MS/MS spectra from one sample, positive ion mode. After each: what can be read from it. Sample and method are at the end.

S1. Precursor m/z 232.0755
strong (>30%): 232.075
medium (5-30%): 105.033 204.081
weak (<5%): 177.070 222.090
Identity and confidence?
[M+H-H2O]+ of C16H11NO2; best candidate, uncertain: 2-Cyano-3,3-diphenylacrylic acid, N#CC(C(=O)O)=C(c1ccccc1)c1ccccc1. Likely class: Benzene and substituted derivatives. Confidence 0.50. Elutes at 19.4 min.
Ranked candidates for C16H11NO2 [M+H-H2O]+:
2-Cyano-3,3-diphenylacrylic acid, N#CC(C(=O)O)=C(c1ccccc1)c1ccccc1, p=0.50
none of these, p=0.50
Peak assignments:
105.033 C7H5O+
177.070 C14H9+
204.081 C15H10N+
232.075 precursor

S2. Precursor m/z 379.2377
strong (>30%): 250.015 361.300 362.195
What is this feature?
The ion is C24H31N2O2+. A better scan would help confirm this. Elutes at 19.5 min.

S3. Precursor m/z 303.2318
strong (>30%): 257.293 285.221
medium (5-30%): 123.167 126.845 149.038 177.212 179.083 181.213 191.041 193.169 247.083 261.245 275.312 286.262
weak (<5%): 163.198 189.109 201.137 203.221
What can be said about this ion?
The ion is C20H31O2+. Some main peaks are unassigned, so the spectrum may be mixed. Elutes at 20.2 min.

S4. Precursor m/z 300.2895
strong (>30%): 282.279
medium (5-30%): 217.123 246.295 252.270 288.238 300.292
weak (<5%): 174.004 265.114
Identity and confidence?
Tentatively the lipid SPB 18:1;O2 (C18H37NO2, [M+H]+). Confidence 0.56. Elutes at 20.2 min.
Peak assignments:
282.279 C18H36NO+
300.292 precursor

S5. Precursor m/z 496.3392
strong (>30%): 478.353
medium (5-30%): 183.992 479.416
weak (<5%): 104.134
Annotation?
Tentative composition C24H51NO7P+. Some main peaks are unassigned, so the spectrum may be mixed. Elutes at 20.8 min.

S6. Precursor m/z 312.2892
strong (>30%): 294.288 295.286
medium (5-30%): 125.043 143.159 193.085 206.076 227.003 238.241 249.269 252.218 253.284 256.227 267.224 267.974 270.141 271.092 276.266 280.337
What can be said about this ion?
Tentative composition C19H38NO2+. Some main peaks are unassigned, so the spectrum may be mixed. Elutes at 21.0 min.

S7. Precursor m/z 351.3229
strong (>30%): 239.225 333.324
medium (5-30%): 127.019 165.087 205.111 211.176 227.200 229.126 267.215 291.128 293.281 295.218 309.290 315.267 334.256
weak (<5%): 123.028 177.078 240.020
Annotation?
Tentative composition C19H39N6+. A better scan would help confirm this. Some main peaks are unassigned, so the spectrum may be mixed. Elutes at 21.6 min.

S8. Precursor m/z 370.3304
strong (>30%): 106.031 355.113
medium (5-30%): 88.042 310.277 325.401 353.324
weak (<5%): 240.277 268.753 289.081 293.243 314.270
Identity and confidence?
The ion is C22H44NO3+. A better scan would help confirm this. Some main peaks are unassigned, so the spectrum may be mixed. Elutes at 21.6 min.

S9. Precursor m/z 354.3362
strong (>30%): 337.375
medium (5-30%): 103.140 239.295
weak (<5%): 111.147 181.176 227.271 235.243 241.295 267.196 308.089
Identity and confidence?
The ion is C22H44NO2+. A better scan would help confirm this. Some main peaks are unassigned, so the spectrum may be mixed. Elutes at 23.0 min.

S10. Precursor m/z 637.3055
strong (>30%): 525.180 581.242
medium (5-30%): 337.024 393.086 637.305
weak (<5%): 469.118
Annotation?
Tentative composition C33H51O8P2+. This ion alone may not settle the call. Confidence 0.69. Elutes at 23.1 min.
Peak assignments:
337.024 C11H15O8P2+
393.086 C15H23O8P2+
469.118 C21H27O8P2+
525.180 C25H35O8P2+
581.242 C29H43O8P2+
637.305 precursor

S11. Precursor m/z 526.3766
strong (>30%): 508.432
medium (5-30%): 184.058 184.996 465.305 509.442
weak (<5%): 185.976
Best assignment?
Tentative composition C26H55NO7P+. What was isolated is the M+2 isotope of that ion. Elutes at 23.8 min.

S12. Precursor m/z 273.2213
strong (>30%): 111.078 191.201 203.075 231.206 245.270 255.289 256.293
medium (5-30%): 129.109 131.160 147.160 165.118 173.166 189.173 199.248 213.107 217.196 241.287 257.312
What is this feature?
Tentative composition C19H29O+. May be an in-source fragment. Some main peaks are unassigned, so the spectrum may be mixed. Elutes at 23.9 min.

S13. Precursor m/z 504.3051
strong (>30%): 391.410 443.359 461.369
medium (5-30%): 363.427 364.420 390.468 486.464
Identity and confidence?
The ion is C23H48NNaO7P+. A better scan would help confirm this. Some main peaks are unassigned, so the spectrum may be mixed. Elutes at 24.0 min.

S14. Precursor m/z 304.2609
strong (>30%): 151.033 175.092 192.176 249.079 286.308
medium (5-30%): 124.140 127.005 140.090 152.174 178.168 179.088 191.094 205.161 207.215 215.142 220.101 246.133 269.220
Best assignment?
The ion is C18H35NNaO+. This ion alone may not settle the call. Some main peaks are unassigned, so the spectrum may be mixed. Elutes at 24.0 min.

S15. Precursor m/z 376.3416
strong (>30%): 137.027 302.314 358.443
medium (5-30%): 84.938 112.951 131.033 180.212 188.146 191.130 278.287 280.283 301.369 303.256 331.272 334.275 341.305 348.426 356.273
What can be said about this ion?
Neutral losses: H2O + NH3 to 341.305. Formula: undetermined. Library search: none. Elutes at 24.5 min.

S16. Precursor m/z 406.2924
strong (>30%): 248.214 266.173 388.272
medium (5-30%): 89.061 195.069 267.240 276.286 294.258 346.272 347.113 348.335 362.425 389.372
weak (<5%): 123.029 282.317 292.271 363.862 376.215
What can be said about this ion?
The ion is C22H41NNaO4+. A better scan would help confirm this. Confidence 0.96. Elutes at 26.1 min.
Peak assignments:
248.214 C17H28O+•
266.173 C13H25NNaO3+
346.272 C20H37NNaO2+

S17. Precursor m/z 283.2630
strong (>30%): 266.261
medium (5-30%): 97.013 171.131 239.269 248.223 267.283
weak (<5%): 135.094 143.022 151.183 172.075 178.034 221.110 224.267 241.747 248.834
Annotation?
Tentative composition C18H35O2+. Confidence 0.84. Elutes at 26.1 min.

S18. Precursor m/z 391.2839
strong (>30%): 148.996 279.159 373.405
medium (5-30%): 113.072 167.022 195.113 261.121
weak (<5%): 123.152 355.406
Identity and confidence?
Tentative composition C24H39O4+. Some main peaks are unassigned, so the spectrum may be mixed. Elutes at 26.2 min.

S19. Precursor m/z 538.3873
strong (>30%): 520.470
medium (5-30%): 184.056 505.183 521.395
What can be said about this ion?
The ion is C27H57NO7P+. A better scan would help confirm this. Some main peaks are unassigned, so the spectrum may be mixed. Elutes at 26.7 min.

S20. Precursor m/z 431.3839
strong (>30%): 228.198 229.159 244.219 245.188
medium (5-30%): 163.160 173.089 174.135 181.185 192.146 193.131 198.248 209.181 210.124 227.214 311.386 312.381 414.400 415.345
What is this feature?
Small ions: 174.135 C6H16N5O+. Formula: undetermined. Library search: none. Elutes at 27.2 min.

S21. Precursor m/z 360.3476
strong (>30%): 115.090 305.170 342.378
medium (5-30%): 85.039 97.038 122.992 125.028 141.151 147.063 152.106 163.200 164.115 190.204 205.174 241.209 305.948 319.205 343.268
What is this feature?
Formula: undetermined. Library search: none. Elutes at 28.2 min.

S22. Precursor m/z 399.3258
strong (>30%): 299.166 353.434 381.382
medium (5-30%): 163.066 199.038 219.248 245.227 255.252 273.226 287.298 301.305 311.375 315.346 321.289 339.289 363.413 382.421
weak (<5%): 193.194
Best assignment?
Tentative composition C27H43O2+. A better scan would help confirm this. Some main peaks are unassigned, so the spectrum may be mixed. Elutes at 28.5 min.

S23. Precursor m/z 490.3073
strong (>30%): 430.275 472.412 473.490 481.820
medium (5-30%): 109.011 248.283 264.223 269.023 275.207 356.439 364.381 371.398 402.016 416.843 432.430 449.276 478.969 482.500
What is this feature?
Tentative composition C28H45NO4P+. This ion alone may not settle the call. Some main peaks are unassigned, so the spectrum may be mixed. Elutes at 28.5 min.

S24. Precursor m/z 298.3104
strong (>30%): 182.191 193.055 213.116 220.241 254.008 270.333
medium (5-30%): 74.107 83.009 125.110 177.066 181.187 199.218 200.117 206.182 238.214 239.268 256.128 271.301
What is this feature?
C19H40NO+; most likely C19H39NO as [M+H]+. No structure assigned. Some main peaks are unassigned, so the spectrum may be mixed. Elutes at 29.1 min.

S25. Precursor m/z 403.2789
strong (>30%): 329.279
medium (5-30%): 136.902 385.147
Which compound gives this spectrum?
Neutral losses: C2H2O3 to 329.279. Formula candidates: C20H39N2O6+ 0.10. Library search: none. Elutes at 29.9 min.

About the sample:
Organism: Homo sapiens
Instrument: LTQ Orbitrap Velos
Treatment: icMERS-CoV infection
Method: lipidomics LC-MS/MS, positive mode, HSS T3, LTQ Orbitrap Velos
Time: 12 h
Material: primary lung fibroblasts
Data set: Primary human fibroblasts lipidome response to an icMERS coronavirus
